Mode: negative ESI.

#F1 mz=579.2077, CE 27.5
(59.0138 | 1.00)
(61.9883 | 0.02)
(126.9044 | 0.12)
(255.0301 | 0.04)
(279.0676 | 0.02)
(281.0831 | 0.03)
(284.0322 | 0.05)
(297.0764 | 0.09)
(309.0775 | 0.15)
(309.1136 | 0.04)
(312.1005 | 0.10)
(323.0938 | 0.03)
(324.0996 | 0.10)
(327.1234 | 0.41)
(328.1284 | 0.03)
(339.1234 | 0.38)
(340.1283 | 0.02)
[M+CH3COO]- of C26H32O11; probably Dehydrodiconiferyl alcohol 4-O-beta-D-glucopyranoside, COc1cc(C2Oc3c(OC)cc(C=CCO)cc3C2CO)ccc1OC1OC(CO)C(O)C(O)C1O or a near isomer. (p = 0.80).
Peak formulas, by exact mass: 59.0138 C2H3O2-; 309.0775 C18H13O5-; 309.1136 C19H17O4-
Chance of each structure for C26H32O11 [M+CH3COO]-: Dehydrodiconiferyl alcohol 4-O-beta-D-glucopyranoside, COc1cc(C2Oc3c(OC)cc(C=CCO)cc3C2CO)ccc1OC1OC(CO)C(O)C(O)C1O, p=36%; COc1cc(C2Oc3c(OC)cc(C=CCO)cc3C2COC2OC(CO)C(O)C(O)C2O)ccc1O, p=10%; COc1cc(C2Oc3c(OC)cc(C=CCOC4OC(CO)C(O)C(O)C4O)cc3C2CO)ccc1O, p=10%; COc1cc(C2Oc3c(OC)cc(C4(O)CC4)cc3C2CO)ccc1OC1OC(CO)C(O)C(O)C1O, p=4%; something else, p=40%

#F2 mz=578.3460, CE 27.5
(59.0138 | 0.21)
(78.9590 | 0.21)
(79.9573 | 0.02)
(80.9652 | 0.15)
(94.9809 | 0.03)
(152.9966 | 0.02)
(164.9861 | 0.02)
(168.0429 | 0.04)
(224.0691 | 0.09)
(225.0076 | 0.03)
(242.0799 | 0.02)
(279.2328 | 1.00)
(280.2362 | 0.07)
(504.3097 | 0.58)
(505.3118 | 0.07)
Best ion formula, uncertain: C28H53NO9P-.

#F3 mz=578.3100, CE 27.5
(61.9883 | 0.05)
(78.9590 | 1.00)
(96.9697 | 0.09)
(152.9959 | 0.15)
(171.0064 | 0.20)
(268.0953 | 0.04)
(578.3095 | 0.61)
Ion C27H49NO10P-, likely [M-H]- of C27H50NO10P; structure open. (p = 0.89).
Peak formulas, by exact mass: 78.9590 O3P-; 96.9697 H2O4P-; 152.9959 C3H6O5P-; 171.0064 C3H8O6P-; 578.3095 C27H49NO10P- precursor

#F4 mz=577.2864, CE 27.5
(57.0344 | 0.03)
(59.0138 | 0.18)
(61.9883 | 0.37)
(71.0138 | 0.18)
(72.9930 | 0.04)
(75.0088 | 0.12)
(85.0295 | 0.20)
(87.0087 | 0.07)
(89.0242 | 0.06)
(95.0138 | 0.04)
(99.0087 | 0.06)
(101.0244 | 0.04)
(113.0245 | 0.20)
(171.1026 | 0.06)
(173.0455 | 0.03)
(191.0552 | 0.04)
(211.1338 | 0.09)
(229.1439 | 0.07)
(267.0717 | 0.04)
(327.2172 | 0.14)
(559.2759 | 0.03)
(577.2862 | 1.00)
Composition C27H45O13-; not identified further. (p = 1.00).
Peak formulas, by exact mass: 57.0344 C3H5O-; 59.0138 C2H3O2-; 71.0138 C3H3O2-; 72.9930 C2HO3-; 75.0088 C2H3O3-; 85.0295 C4H5O2-; 87.0087 C3H3O3-; 89.0242 C3H5O3-; 95.0138 C5H3O2-; 99.0087 C4H3O3-; 101.0244 C4H5O3-; 113.0245 C5H5O3-; 171.1026 C9H15O3-; 173.0455 C7H9O5-; 211.1338 C12H19O3-; 559.2759 C27H43O12-; 577.2862 C27H45O13- precursor

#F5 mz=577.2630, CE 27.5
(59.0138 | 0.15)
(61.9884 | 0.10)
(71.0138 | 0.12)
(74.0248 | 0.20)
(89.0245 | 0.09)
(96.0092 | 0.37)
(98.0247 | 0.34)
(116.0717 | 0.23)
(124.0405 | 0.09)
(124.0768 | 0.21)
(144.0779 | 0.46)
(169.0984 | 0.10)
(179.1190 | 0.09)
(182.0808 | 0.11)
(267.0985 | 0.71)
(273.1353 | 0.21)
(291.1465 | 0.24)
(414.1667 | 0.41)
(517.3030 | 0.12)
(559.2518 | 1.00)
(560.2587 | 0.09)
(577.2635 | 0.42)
Fragments with one fitting formula: 169.0984 C8H13N2O2-, 144.0779 C5H10N3O2-, 124.0768 C7H10NO-, 124.0405 C6H6NO2-, 116.0717 C5H10NO2-, 98.0247 C4H4NO2-, 96.0092 C4H2NO2-, 89.0245 C3H5O3-, 74.0248 C2H4NO2-, 71.0138 C3H3O2-, 59.0138 C2H3O2-. Often a marker: 74.0248 (glycinate); isomers are possible.

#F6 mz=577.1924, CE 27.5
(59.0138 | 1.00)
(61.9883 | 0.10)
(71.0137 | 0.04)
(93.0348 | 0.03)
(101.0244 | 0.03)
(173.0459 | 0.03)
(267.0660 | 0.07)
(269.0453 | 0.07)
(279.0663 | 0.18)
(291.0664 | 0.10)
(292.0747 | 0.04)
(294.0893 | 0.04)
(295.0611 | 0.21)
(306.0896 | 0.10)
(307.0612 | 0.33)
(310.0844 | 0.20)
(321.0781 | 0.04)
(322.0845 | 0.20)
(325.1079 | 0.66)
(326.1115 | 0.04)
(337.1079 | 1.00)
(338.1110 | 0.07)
Composition C28H33O13-; not identified further. (p = 0.95).
Peak formulas, by exact mass: 59.0138 C2H3O2-; 279.0663 C17H11O4-; 291.0664 C18H11O4-; 295.0611 C17H11O5-; 306.0896 C19H14O4-•; 307.0612 C18H11O5-; 321.0781 C19H13O5-; 322.0845 C19H14O5-•

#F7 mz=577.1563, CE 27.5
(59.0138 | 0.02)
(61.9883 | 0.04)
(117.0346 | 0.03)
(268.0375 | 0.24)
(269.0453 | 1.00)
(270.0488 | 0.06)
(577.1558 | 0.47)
Tentatively Rhoifolin, CC1OC(OC2C(Oc3cc(O)c4c(=O)cc(-c5ccc(O)cc5)oc4c3)OC(CO)C(O)C2O)C(O)C(O)C1O or a related isomer (C27H30O14, [M-H]-).

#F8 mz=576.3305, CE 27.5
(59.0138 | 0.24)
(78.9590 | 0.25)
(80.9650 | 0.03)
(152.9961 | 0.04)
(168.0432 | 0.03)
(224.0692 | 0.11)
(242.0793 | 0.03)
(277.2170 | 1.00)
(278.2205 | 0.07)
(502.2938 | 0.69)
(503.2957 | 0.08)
Best ion formula, uncertain: C28H51NO9P-. (p = 0.85).
Peak formulas, by exact mass: 59.0138 C2H3O2-; 78.9590 O3P-; 224.0692 C7H15NO5P-; 502.2938 C25H45NO7P-

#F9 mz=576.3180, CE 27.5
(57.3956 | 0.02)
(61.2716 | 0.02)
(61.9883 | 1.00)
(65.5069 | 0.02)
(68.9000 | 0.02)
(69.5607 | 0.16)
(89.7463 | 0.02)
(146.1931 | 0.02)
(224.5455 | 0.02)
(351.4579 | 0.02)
Best ion formula, uncertain: C31H46NO9-. (p = 0.71).

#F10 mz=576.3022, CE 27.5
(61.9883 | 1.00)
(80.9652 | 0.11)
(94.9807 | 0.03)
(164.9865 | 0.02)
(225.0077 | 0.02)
Candidate ion formulas, none certain: C31H46NO7S- 0.16.

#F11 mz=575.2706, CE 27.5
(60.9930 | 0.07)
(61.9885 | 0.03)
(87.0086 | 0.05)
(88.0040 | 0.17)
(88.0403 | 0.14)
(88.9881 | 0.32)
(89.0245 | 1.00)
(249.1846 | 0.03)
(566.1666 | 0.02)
Fragments with one fitting formula: 89.0245 C3H5O3-, 88.0403 C3H6NO2-. Often a marker: 89.0245 (lactate); isomers are possible.

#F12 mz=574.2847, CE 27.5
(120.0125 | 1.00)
Best ion formula, uncertain: C31H44NO7S-. (p = 0.51).
Peak formulas, by exact mass: 120.0125 C3H6NO2S-

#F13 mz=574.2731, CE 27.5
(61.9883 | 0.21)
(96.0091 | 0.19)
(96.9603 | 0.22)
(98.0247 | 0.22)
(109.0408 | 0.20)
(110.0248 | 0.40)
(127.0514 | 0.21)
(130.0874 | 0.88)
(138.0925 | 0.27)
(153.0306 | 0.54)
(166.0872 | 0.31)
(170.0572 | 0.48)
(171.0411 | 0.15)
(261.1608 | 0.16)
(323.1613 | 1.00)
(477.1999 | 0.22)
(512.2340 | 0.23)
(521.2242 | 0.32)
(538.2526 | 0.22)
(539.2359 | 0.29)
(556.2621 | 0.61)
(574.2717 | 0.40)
Neutral losses: H2O + NH3 to 539.2359, 2 H2O to 538.2526. Fragments with one fitting formula: 171.0411 C6H7N2O4-, 170.0572 C6H8N3O3-, 153.0306 C6H5N2O3-, 138.0925 C8H12NO-, 130.0874 C6H12NO2-, 127.0514 C5H7N2O2-, 110.0248 C5H4NO2-, 109.0408 C5H5N2O-, 98.0247 C4H4NO2-, 96.0091 C4H2NO2-.

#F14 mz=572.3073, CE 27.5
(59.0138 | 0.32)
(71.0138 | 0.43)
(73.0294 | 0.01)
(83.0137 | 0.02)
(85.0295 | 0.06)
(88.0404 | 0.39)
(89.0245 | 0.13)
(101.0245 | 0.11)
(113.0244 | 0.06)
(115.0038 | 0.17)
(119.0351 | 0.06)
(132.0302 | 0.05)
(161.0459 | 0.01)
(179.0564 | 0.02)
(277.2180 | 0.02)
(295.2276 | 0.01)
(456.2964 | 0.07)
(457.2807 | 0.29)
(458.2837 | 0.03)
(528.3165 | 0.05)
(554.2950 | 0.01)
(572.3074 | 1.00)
Candidate ion formulas, none certain: C28H46NO11- 0.90. If right, neutral C28H47NO11, [M-H]-. Under C28H46NO11-: peaks explained: 457.2807 C24H41O8-, 277.2180 C18H29O2-, 179.0564 C6H11O6-, 132.0302 C4H6NO4-, 119.0351 C4H7O4-, 115.0038 C4H3O4-, 113.0244 C5H5O3-, 101.0245 C4H5O3-, 89.0245 C3H5O3-, 88.0404 C3H6NO2-, 85.0295 C4H5O2-, 83.0137 C4H3O2-, 71.0138 C3H3O2-, 59.0138 C2H3O2-.

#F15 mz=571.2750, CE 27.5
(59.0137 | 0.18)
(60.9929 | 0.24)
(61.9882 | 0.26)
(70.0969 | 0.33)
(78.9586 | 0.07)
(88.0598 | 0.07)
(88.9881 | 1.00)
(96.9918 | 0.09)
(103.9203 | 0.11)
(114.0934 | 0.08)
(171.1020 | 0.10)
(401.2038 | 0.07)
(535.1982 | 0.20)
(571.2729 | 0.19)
Fragments with one fitting formula: 114.0934 C6H12NO-, 59.0137 C2H3O2-.

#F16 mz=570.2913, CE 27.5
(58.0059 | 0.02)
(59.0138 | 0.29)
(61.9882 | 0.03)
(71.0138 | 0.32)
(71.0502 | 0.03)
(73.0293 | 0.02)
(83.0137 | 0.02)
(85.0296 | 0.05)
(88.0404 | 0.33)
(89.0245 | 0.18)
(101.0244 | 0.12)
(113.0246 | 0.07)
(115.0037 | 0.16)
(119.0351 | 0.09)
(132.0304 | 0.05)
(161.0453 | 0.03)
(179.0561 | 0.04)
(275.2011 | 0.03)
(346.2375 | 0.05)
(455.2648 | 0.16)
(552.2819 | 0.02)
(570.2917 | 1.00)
Ion C28H44NO11-, likely [M-H]- of C28H45NO11; structure open. (p = 0.78).
Peak formulas, by exact mass: 59.0138 C2H3O2-; 71.0138 C3H3O2-; 71.0502 C4H7O-; 73.0293 C3H5O2-; 83.0137 C4H3O2-; 85.0296 C4H5O2-; 88.0404 C3H6NO2-; 89.0245 C3H5O3-; 101.0244 C4H5O3-; 113.0246 C5H5O3-; 115.0037 C4H3O4-; 119.0351 C4H7O4-; 132.0304 C4H6NO4-; 161.0453 C6H9O5-; 179.0561 C6H11O6-; 552.2819 C28H42NO10-; 570.2917 C28H44NO11- precursor

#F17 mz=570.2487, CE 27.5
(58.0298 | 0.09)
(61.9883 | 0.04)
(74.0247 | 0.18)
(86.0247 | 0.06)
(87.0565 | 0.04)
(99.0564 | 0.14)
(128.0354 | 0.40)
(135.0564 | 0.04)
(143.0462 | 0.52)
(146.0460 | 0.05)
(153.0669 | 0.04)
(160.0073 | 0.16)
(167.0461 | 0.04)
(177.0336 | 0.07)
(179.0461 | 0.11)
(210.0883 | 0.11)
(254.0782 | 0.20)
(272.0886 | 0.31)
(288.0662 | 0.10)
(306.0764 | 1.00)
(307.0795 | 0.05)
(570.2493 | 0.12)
Fragments with one fitting formula: 143.0462 C5H7N2O3-, 128.0354 C5H6NO3-, 99.0564 C4H7N2O-, 86.0247 C3H4NO2-, 74.0247 C2H4NO2-, 58.0298 C2H4NO-. Often a marker: 74.0247 (glycinate); isomers are possible. Candidate ion formulas, none certain: C26H40N3O9S- 0.17.

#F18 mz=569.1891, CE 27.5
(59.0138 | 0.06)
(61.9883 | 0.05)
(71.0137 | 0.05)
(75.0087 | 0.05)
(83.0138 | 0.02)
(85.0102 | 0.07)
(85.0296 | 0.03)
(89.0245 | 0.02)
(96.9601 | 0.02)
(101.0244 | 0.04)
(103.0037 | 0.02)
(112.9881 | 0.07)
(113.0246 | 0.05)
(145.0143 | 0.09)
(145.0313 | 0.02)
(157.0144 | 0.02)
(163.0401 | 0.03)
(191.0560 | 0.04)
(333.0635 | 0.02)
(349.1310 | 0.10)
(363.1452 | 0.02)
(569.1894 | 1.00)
Fragments with one fitting formula: 113.0246 C5H5O3-, 103.0037 C3H3O4-, 101.0244 C4H5O3-, 89.0245 C3H5O3-, 85.0296 C4H5O2-, 83.0138 C4H3O2-, 75.0087 C2H3O3-, 71.0137 C3H3O2-, 59.0138 C2H3O2-. Often a marker: 113.0246 (hexuronic acid or hexose fragment), 89.0245 (lactate); isomers are possible. Candidate ion formulas, none certain: C27H29N4O10- 0.19.

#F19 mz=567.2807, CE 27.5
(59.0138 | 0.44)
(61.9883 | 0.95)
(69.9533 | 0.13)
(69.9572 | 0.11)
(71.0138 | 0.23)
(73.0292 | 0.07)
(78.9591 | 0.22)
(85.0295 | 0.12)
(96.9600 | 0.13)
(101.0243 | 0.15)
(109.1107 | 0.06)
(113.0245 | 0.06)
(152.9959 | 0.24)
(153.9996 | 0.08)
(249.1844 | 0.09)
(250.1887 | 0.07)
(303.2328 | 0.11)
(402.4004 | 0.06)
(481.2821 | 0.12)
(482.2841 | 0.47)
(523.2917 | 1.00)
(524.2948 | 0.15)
Neutral losses: CO2 to 523.2917, C3H2O3 to 481.2821. Fragments with one fitting formula: 113.0245 C5H5O3-, 101.0243 C4H5O3-, 85.0295 C4H5O2-, 73.0292 C3H5O2-, 71.0138 C3H3O2-, 59.0138 C2H3O2-.

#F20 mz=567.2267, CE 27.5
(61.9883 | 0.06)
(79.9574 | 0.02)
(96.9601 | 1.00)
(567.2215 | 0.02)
Best ion formula, uncertain: C28H39O10S-. Likely class: Steroids and steroid derivatives. (p = 0.54).
Peak formulas, by exact mass: 96.9601 HO4S-
Chance of each structure for C28H40O10S [M-H]-: 2,3-dihydro-3beta-O-sulfate withaferin A, CC1=C(CO)C(=O)OC(C(C)C2CCC3C4CC5OC56C(O)C(OS(=O)(=O)O)CC(=O)C6(C)C4CCC23C)C1, p=13%; CC1=C(C)C(=O)OC(C(C)C2(O)CCC3C4C5OC5C5(O)CC(OS(=O)(=O)O)CC(=O)C5(C)C4CCC32C)C1, p=8%; something else, p=79%

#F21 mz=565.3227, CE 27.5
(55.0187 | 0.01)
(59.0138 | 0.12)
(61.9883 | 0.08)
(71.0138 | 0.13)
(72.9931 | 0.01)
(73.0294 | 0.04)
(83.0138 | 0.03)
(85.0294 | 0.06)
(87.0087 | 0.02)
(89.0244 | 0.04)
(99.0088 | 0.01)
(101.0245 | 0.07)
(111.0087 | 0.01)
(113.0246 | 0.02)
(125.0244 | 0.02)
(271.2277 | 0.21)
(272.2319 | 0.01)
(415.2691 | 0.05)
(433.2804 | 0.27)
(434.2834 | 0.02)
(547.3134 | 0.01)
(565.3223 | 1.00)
Composition C27H49O12-; not identified further. (p = 1.00).
Peak formulas, by exact mass: 55.0187 C3H3O-; 59.0138 C2H3O2-; 71.0138 C3H3O2-; 72.9931 C2HO3-; 73.0294 C3H5O2-; 83.0138 C4H3O2-; 85.0294 C4H5O2-; 87.0087 C3H3O3-; 89.0244 C3H5O3-; 99.0088 C4H3O3-; 101.0245 C4H5O3-; 111.0087 C5H3O3-; 113.0246 C5H5O3-; 125.0244 C6H5O3-; 271.2277 C16H31O3-; 547.3134 C27H47O11-; 565.3223 C27H49O12- precursor

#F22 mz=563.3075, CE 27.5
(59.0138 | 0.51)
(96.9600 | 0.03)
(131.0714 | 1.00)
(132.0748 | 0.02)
Candidate ion formulas, none certain: C27H47O12- 0.88. Under C27H47O12-: main product ions: 131.0714 C6H11O3-, 59.0138 C2H3O2-.

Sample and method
Study organism: Lycium chinense
Instrument: Q Exactive
Project: Reference metabolome of Lycium chinense, several tissues, redundant spectra removed
